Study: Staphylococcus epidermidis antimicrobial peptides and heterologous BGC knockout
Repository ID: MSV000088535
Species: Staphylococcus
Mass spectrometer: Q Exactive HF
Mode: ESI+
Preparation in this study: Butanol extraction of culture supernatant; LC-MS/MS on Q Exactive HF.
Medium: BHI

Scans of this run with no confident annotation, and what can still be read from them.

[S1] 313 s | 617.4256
peak(89.0602, 1000) [C4H9O2+ (piece *CCOCCO)]
peak(71.0862, 429) [C5H11+ (piece *CCCCC)]
peak(133.0860, 344) [C6H13O3+ (piece *CCOCCOCCO)]
peak(121.0650, 250) [C8H9O+]
peak(85.1017, 240) [C6H13+ (piece *CCCCCC)]
peak(57.0706, 225) [C4H9+ (piece *CCCC)]
peak(247.2056, 183) [C17H27O+ (piece *CCOc1ccc(CCCCCCCCC)cc1)]
peak(87.0446, 170) [C4H7O2+]
peak(147.0805, 114) [C10H11O+]
peak(291.2317, 112) [C19H31O2+ (piece *CCOCCOc1ccc(CCCCCCCCC)cc1)]
peak(149.0961, 82) [C10H13O+]
peak(165.0913, 74) [C10H13O2+]
peak(135.0806, 61) [C9H11O+]
peak(217.0972, 54)
-> [M+H]+ of C33H60O10, probably Nonoxynol-9, CCCCCCCCCc1ccc(OCCOCCOCCOCCOCCOCCOCCOCCOCCO)cc1. Class: Phenol ethers. (p = 0.74).
Structure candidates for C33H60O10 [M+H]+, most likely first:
Nonoxynol-9, CCCCCCCCCc1ccc(OCCOCCOCCOCCOCCOCCOCCOCCOCCO)cc1, p=74%
CCC(C)CC(C)(CC)c1ccc(OCCOCCOCCOCCOCCOCCOCCOCCOCCO)cc1, p=4%
other, p=22%

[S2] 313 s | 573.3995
peak(89.0602, 1000)
peak(71.0861, 473) [C5H11+]
peak(133.0860, 350)
peak(121.0650, 294) [C8H9O+]
peak(85.1017, 230) [C6H13+]
peak(57.0706, 226) [C4H9+]
peak(247.2057, 199) [C17H27O+]
peak(291.2321, 142) [C19H31O2+]
peak(87.0446, 121) [C4H7O2+]
peak(147.0804, 104) [C10H11O+]
peak(165.0911, 102) [C10H13O2+]
peak(149.0959, 64) [C10H13O+]
peak(93.0703, 54) [C7H9+]
peak(135.0807, 48) [C9H11O+]
-> [M+H]+ of C31H56O9; a weak lead is CCCCCCCCCc1ccc(OCCOCCOCCOCCOCCOCCOCCOCCO)cc1 or something close to it. Class: Phenol ethers. (p = 0.53).
Structure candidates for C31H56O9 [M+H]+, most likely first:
CCCCCCCCCc1ccc(OCCOCCOCCOCCOCCOCCOCCOCCO)cc1, p=36%
CCCCCCC(C)(C)c1ccc(OCCOCCOCCOCCOCCOCCOCCOCCO)cc1, p=4%
CCCCC(CCCC)c1ccc(OCCOCCOCCOCCOCCOCCOCCOCCO)cc1, p=3%
other, p=57%

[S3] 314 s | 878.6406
peak(89.0602, 1000) [C4H9O2+]
peak(133.0861, 389) [C6H13O3+]
peak(71.0861, 385) [C5H11+]
peak(85.1018, 220) [C6H13+]
peak(87.0446, 159) [C4H7O2+]
peak(177.1123, 104) [C8H17O4+]
peak(73.0654, 88) [C4H9O+]
peak(117.0911, 66) [C6H13O2+]
peak(74.0975, 43)
peak(69.0705, 40) [C5H9+]
peak(113.1328, 40) [C8H17+]
peak(303.3145, 37)
peak(99.1172, 36)
peak(111.1173, 34)
-> [M+NH4]+ of C43H88O16; a weak lead is CCCCCCCCCCCCCOCCOCCOCCOCCOCCOCCOCCOCCOCCOCCOCCOCCOCCOCCOCCO or something close to it. (p = 0.51).
Structure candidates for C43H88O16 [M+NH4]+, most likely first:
CCCCCCCCCCCCCOCCOCCOCCOCCOCCOCCOCCOCCOCCOCCOCCOCCOCCOCCOCCO, p=28%
CC(C)CCCCCCCCCCOCCOCCOCCOCCOCCOCCOCCOCCOCCOCCOCCOCCOCCOCCOCCO, p=7%
other, p=65%

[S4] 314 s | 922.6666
peak(89.0602, 1000) [C4H9O2+]
peak(133.0860, 511) [C6H13O3+]
peak(71.0860, 362) [C5H11+]
peak(216.9557, 340)
peak(85.1015, 251) [C6H13+]
peak(87.0445, 163) [C4H7O2+]
peak(177.1124, 116) [C8H17O4+]
peak(73.0653, 105) [C4H9O+]
peak(117.0914, 69) [C6H13O2+]
peak(113.1332, 63) [C8H17+]
peak(131.0699, 62) [C6H11O3+]
peak(688.9160, 58)
peak(74.0971, 52)
peak(72.0625, 51)
-> Ion C45H96NO17+, likely [M+NH4]+ of C45H92O17; structure open. Class: Organooxygen compounds. (p = 0.83).
Structure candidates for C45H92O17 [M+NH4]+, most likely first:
CCCCCCCCCCCCCOCCOCCOCCOCCOCCOCCOCCOCCOCCOCCOCCOCCOCCOCCOCCOCCO, p=41%
CC(C)CCCCCCCCCCOCCOCCOCCOCCOCCOCCOCCOCCOCCOCCOCCOCCOCCOCCOCCOCCO, p=3%
other, p=56%

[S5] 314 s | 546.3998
peak(89.0602, 1000)
peak(133.0860, 519)
peak(71.0861, 469) [C5H11+]
peak(121.0650, 341) [C8H9O+]
peak(85.1017, 248) [C6H13+]
peak(247.2055, 240) [C17H27O+]
peak(57.0706, 206) [C4H9+]
peak(291.2319, 200) [C19H31O2+]
peak(165.0911, 188) [C10H13O2+]
peak(147.0805, 114) [C10H11O+]
peak(177.1121, 98)
peak(87.0445, 93) [C4H7O2+]
peak(209.1175, 76) [C12H17O3+]
peak(149.0960, 63) [C10H13O+]
-> Tentatively CCCCCCCCCc1ccc(OCCOCCOCCOCCOCCOCCOCCO)cc1 (C29H52O8, [M+NH4]+). Class: Phenol ethers. (p = 0.54).
Structure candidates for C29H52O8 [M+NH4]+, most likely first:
CCCCCCCCCc1ccc(OCCOCCOCCOCCOCCOCCOCCO)cc1, p=54%
CCCCCCC(C)(C)c1ccc(OCCOCCOCCOCCOCCOCCOCCO)cc1, p=9%
CCC(C)CCC(CC)c1ccc(OCCOCCOCCOCCOCCOCCOCCO)cc1, p=4%
other, p=33%

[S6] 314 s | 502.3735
peak(89.0601, 1000)
peak(71.0861, 520) [C5H11+]
peak(121.0650, 485) [C8H9O+]
peak(133.0859, 461)
peak(85.1016, 302) [C6H13+]
peak(165.0910, 300) [C10H13O2+]
peak(57.0705, 227) [C4H9+]
peak(247.2056, 223) [C17H27O+]
peak(291.2316, 206)
peak(177.1120, 100)
peak(359.2062, 99)
peak(147.0804, 98) [C10H11O+]
peak(209.1171, 92) [C12H17O3+]
peak(87.0445, 66) [C4H7O2+]
-> [M+NH4]+ of C27H48O7; a weak lead is CCCCCCCCCc1ccc(OCCOCCOCCOCCOCCOCCO)cc1 or something close to it. Class: Benzene and substituted derivatives. (p = 0.51).
Structure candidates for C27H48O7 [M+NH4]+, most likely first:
CCCCCCC(C)(C)c1ccc(OCCOCCOCCOCCOCCOCCO)cc1, p=21%
CCCCCCCCCc1ccc(OCCOCCOCCOCCOCCOCCO)cc1, p=14%
other, p=65%

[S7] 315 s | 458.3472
peak(89.0602, 1000)
peak(121.0650, 714) [C8H9O+]
peak(71.0861, 658) [C5H11+]
peak(136.0619, 552)
peak(133.0859, 503)
peak(165.0912, 420) [C10H13O2+]
peak(85.1017, 367) [C6H13+]
peak(315.1803, 271) [C16H27O6+]
peak(57.0707, 260) [C4H9+]
peak(291.2327, 198)
peak(247.2048, 169)
peak(209.1176, 119) [C12H17O3+]
peak(219.0710, 116)
peak(147.0808, 93) [C10H11O+]
-> [M+NH4]+ of C25H44O6; a weak lead is CCCCCCCCCc1ccc(OCCOCCOCCOCCOCCO)cc1 or something close to it. Class: Benzene and substituted derivatives. (p = 0.51).
Structure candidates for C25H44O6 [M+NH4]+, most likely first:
CCCCCCCCCc1ccc(OCCOCCOCCOCCOCCO)cc1, p=17%
CCCCCCC(C)(C)c1ccc(OCCOCCOCCOCCOCCO)cc1, p=13%
other, p=70%

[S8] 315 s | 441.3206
peak(89.0602, 1000)
peak(121.0650, 825) [C8H9O+]
peak(71.0862, 704) [C5H11+]
peak(133.0860, 364)
peak(57.0706, 339) [C4H9+]
peak(85.1017, 302) [C6H13+]
peak(165.0910, 265) [C10H13O2+]
peak(247.2063, 170) [C17H27O+]
peak(93.0704, 136) [C7H9+]
peak(147.0804, 94) [C10H11O+]
peak(291.2310, 78)
peak(135.0806, 60) [C9H11O+]
peak(91.0547, 57) [C7H7+]
peak(441.3179, 56) [C25H45O6+ (precursor)]
-> [M+H]+ of C25H44O6; a weak lead is CCCCCCCCCc1ccc(OCCOCCOCCOCCOCCO)cc1 or something close to it. (p = 0.52).
Structure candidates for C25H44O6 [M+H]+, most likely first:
CCCCCCCCCc1ccc(OCCOCCOCCOCCOCCO)cc1, p=28%
CCCCCCC(C)(C)c1ccc(OCCOCCOCCOCCOCCO)cc1, p=14%
other, p=58%

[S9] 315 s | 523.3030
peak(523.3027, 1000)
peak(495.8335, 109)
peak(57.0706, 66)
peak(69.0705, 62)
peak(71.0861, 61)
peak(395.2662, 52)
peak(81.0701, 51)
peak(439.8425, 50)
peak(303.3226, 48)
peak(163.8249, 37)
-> Ion formula C27H48KO7+; adduct and structure open. Another ion of the same compound would help confirm this.

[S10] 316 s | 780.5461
peak(89.0602, 1000) [C4H9O2+]
peak(133.0861, 443) [C6H13O3+]
peak(85.1018, 319) [C6H13+]
peak(71.0862, 317) [C5H11+]
peak(87.0447, 256) [C4H7O2+]
peak(261.2220, 205) [C18H29O+]
peak(57.0707, 198) [C4H9+]
peak(59.0498, 195) [C3H7O+]
peak(305.2477, 162) [C20H33O2+]
peak(73.0289, 129) [C3H5O2+]
peak(121.0652, 112) [C8H9O+]
peak(177.1120, 110) [C8H17O4+]
peak(147.0806, 91) [C10H11O+]
peak(135.0804, 73) [C9H11O+]
-> Ion C40H78NO13+, likely [M+NH4]+ of C40H74O13; structure open. (p = 0.89).
Structure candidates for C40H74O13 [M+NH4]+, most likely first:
CCCCCCCCCCc1ccc(OCCOCCOCCOCCOCCOCCOCCOCCOCCOCCOCCOCCO)cc1 (in silico), p=13%
other, p=87%

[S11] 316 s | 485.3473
peak(89.0602, 1000)
peak(121.0650, 811) [C8H9O+]
peak(71.0862, 516) [C5H11+]
peak(85.1018, 362) [C6H13+]
peak(133.0861, 345)
peak(218.1507, 250)
peak(165.0913, 221) [C10H13O2+]
peak(57.0705, 213) [C4H9+]
peak(147.0806, 163) [C10H11O+]
peak(485.3473, 157) [C27H49O7+ (precursor)]
peak(149.0956, 135) [C10H13O+]
peak(247.2053, 128)
peak(135.0802, 126) [C9H11O+]
peak(291.2317, 106) [C19H31O2+]
-> [M+H]+ of C27H48O7; a weak lead is CCCCCCCCCc1ccc(OCCOCCOCCOCCOCCOCCO)cc1 or something close to it. Class: Phenol ethers. (p = 0.53).
Structure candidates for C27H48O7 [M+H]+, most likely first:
CCCCCCCCCc1ccc(OCCOCCOCCOCCOCCOCCO)cc1, p=32%
CCCCCCC(C)(C)c1ccc(OCCOCCOCCOCCOCCOCCO)cc1, p=12%
CCC(C)CCC(CC)c1ccc(OCCOCCOCCOCCOCCOCCO)cc1, p=4%
other, p=52%

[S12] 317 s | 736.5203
peak(89.0602, 1000) [C4H9O2+]
peak(133.0861, 343) [C6H13O3+]
peak(85.1017, 281) [C6H13+]
peak(71.0861, 254) [C5H11+]
peak(57.0706, 250) [C4H9+]
peak(261.2206, 205)
peak(87.0445, 189) [C4H7O2+]
peak(121.0648, 167) [C8H9O+]
peak(305.2460, 161)
peak(74.0972, 112)
peak(177.1121, 91) [C8H17O4+]
peak(303.3181, 76)
peak(131.0710, 70) [C6H11O3+]
peak(149.0970, 61) [C10H13O+]
-> Ion C38H74NO12+, likely [M+NH4]+ of C38H70O12; structure open. (p = 0.79).
Structure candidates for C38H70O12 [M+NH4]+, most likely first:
CCCCCCCCCCc1ccc(OCCOCCOCCOCCOCCOCCOCCOCCOCCOCCOCCO)cc1 (in silico), p=12%
other, p=88%

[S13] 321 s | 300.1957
peak(300.1962, 1000) [C19H26NO2+ (precursor)]
peak(240.1382, 307) [C16H18NO+]
peak(282.1853, 280) [C19H24NO+]
peak(163.1480, 250) [C12H19+]
peak(121.1014, 169) [C9H13+]
peak(107.0857, 150) [C8H11+]
peak(254.1544, 134) [C17H20NO+]
peak(93.0703, 110) [C7H9+]
peak(226.1224, 94) [C15H16NO+]
peak(105.0702, 94) [C8H9+]
peak(198.0913, 81) [C13H12NO+]
peak(270.1493, 77) [C17H20NO2+]
peak(228.1014, 69)
peak(135.1168, 62) [C10H15+]
-> Ion C19H26NO2+, likely [M+H]+ of C19H25NO2; structure open. (p = 0.86)

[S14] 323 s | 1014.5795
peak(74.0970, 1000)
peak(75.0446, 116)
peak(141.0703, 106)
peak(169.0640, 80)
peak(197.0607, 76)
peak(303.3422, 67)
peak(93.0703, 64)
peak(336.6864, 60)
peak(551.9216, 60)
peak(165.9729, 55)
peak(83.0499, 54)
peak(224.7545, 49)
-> Small ions: 141.0703 C11H9+, 93.0703 C7H9+, 75.0446 C3H7O2+, 74.0970 C4H12N+.

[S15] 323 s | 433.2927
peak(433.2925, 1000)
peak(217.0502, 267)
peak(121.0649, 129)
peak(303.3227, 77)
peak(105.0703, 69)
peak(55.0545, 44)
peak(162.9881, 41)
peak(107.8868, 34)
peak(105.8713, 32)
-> Small ions: 121.0649 C8H9O+, 105.0703 C8H9+, 55.0545 C4H7+. Candidate ion formulas, none certain: C24H42NaO5+ (score 0.48, explains 62%).

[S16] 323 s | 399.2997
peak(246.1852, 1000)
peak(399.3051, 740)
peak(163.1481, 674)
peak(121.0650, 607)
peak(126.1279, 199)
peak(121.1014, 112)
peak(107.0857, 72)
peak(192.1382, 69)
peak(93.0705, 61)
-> Small ions: 163.1481 C12H19+, 126.1279 C8H16N+, 121.1014 C9H13+, 121.0650 C8H9O+, 107.0857 C8H11+, 93.0705 C7H9+. Candidate ion formulas, none certain: C25H39N2O2+ (score 0.47, explains 93%).

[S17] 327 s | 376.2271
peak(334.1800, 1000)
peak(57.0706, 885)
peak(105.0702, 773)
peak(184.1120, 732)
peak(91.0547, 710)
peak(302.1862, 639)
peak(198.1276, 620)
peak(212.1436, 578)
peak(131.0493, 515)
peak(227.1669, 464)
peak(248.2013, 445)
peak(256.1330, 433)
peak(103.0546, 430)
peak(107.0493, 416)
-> Mass differences fit C3H6 to 334.1800. Small ions: 107.0493 C7H7O+, 105.0702 C8H9+, 103.0546 C8H7+, 91.0547 C7H7+. Often a marker: 91.0547 (benzyl or tropylium); isomers are possible.

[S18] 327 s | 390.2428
peak(390.2428, 1000) [C26H32NO2+ (precursor)]
peak(105.0703, 386) [C8H9+]
peak(91.0546, 169) [C7H7+]
peak(131.0492, 152) [C9H7O+]
peak(198.1278, 139) [C14H16N+]
peak(212.1434, 135) [C15H18N+]
peak(240.1748, 114) [C17H22N+]
peak(103.0546, 103) [C8H7+]
peak(270.1489, 94) [C17H20NO2+]
peak(107.0493, 71) [C7H7O+]
peak(57.0704, 70) [C4H9+]
peak(226.1587, 69) [C16H20N+]
peak(241.1810, 66)
peak(332.1640, 61)
-> Ion C26H32NO2+, likely [M+H]+ of C26H31NO2; structure open. (p = 0.75)

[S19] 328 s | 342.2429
peak(342.2423, 1000) [C22H32NO2+ (precursor)]
peak(286.1799, 229)
peak(312.1956, 124)
peak(164.1433, 104) [C11H18N+]
peak(270.1489, 75) [C17H20NO2+]
peak(150.1276, 69) [C10H16N+]
peak(298.1798, 59)
peak(240.1740, 59)
peak(131.0492, 57) [C9H7O+]
peak(284.1647, 53) [C18H22NO2+]
peak(177.1638, 45) [C13H21+]
peak(222.1490, 42) [C13H20NO2+]
peak(91.0547, 40) [C7H7+]
peak(103.0546, 39) [C8H7+]
-> Ion C22H32NO2+, likely [M+H]+ of C22H31NO2; structure open. Class: Carboxylic acids and derivatives. (p = 0.96)

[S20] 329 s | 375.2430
peak(105.0702, 1000) [C8H9+]
peak(375.2448, 209) [C25H31N2O+ (precursor)]
peak(215.1537, 131)
peak(244.1695, 97) [C16H22NO+]
peak(216.1747, 71) [C15H22N+]
peak(91.0547, 57) [C7H7+]
peak(105.0339, 38)
peak(79.0547, 30)
peak(303.3142, 26)
peak(145.1011, 25)
peak(320.2347, 23)
-> Ion C25H31N2O+, likely [M+H]+ of C25H30N2O; structure open. (p = 0.79)

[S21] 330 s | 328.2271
peak(328.2269, 1000) [C21H30NO2+ (precursor)]
peak(310.2163, 237)
peak(191.1795, 193) [C14H23+]
peak(268.1695, 190) [C18H22NO+]
peak(107.0859, 173) [C8H11+]
peak(254.1540, 151) [C17H20NO+]
peak(240.1382, 149) [C16H18NO+]
peak(135.1169, 120) [C10H15+]
peak(93.0704, 110) [C7H9+]
peak(212.1069, 92) [C14H14NO+]
peak(105.0704, 89) [C8H9+]
peak(121.1015, 87) [C9H13+]
peak(282.1851, 79) [C19H24NO+]
peak(198.0911, 76) [C13H12NO+]
-> Ion formula C21H30NO2+; adduct and structure open. (p = 0.99)

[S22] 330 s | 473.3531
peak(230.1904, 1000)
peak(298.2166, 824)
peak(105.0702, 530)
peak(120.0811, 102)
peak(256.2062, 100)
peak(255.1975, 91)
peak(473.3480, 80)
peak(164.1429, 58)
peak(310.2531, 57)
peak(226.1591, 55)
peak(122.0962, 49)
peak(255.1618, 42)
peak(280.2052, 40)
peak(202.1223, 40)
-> Small ions: 120.0811 C8H10N+, 105.0702 C8H9+. Candidate ion formulas, none certain: C32H45N2O+ (score 0.42, explains 74%).

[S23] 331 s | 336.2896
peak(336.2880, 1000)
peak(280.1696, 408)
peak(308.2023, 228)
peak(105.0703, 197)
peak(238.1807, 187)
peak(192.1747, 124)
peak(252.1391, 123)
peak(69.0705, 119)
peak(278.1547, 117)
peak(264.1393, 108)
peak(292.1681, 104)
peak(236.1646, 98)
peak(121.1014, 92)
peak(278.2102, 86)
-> Small ions: 121.1014 C9H13+, 105.0703 C8H9+, 69.0705 C5H9+.

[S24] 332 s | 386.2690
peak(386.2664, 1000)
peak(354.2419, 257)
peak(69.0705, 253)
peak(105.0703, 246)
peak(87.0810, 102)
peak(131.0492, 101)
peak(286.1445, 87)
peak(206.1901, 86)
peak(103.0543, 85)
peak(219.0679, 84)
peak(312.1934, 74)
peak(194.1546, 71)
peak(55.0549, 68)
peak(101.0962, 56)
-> Small ions: 131.0492 C9H7O+, 105.0703 C8H9+, 103.0543 C8H7+, 101.0962 C6H13O+, 87.0810 C5H11O+, 69.0705 C5H9+, 55.0549 C4H7+.

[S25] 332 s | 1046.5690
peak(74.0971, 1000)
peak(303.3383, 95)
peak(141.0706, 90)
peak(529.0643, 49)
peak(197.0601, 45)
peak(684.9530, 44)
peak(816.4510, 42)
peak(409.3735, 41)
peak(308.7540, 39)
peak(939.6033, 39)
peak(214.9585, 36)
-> Small ions: 141.0706 C11H9+, 74.0971 C4H12N+.

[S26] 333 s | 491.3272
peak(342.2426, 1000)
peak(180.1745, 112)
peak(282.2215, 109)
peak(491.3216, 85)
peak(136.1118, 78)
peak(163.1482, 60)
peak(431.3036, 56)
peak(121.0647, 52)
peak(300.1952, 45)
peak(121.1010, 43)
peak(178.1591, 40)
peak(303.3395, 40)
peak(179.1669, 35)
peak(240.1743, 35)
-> Small ions: 163.1482 C12H19+, 121.0647 C8H9O+.

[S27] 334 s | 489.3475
peak(163.1479, 1000) [C12H19+]
peak(246.1852, 960) [C16H24NO+]
peak(121.0650, 431) [C8H9O+]
peak(180.1749, 270) [C12H22N+]
peak(489.3456, 241) [C32H45N2O2+ (precursor)]
peak(105.0701, 221) [C8H9+]
peak(121.1016, 200) [C9H13+]
peak(107.0858, 154) [C8H11+]
peak(126.1282, 149) [C8H16N+]
peak(303.3161, 133)
peak(136.0760, 96) [C8H10NO+]
peak(93.0704, 87) [C7H9+]
peak(303.3512, 77)
peak(134.0951, 68)
-> Best ion formula, uncertain: C32H45N2O2+. (p = 0.68)

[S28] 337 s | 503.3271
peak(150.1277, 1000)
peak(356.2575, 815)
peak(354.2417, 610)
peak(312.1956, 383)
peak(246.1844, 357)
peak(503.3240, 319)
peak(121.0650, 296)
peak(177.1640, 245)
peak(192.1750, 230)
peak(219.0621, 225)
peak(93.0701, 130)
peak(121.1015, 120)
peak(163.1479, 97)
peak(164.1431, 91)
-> Small ions: 150.1277 C10H16N+, 121.1015 C9H13+, 121.0650 C8H9O+, 93.0701 C7H9+.

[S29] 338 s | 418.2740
peak(418.2738, 1000) [C28H36NO2+ (precursor)]
peak(105.0703, 435) [C8H9+]
peak(91.0546, 162) [C7H7+]
peak(217.2670, 155)
peak(131.0493, 146) [C9H7O+]
peak(103.0546, 116) [C8H7+]
peak(198.1280, 95) [C14H16N+]
peak(268.2062, 81) [C19H26N+]
peak(212.1436, 73) [C15H18N+]
peak(314.2099, 70)
peak(240.1744, 62) [C17H22N+]
peak(270.1503, 59) [C17H20NO2+]
peak(254.1895, 54)
peak(226.1591, 52) [C16H20N+]
-> Ion C28H36NO2+, likely [M+H]+ of C28H35NO2; structure open. (p = 0.77)
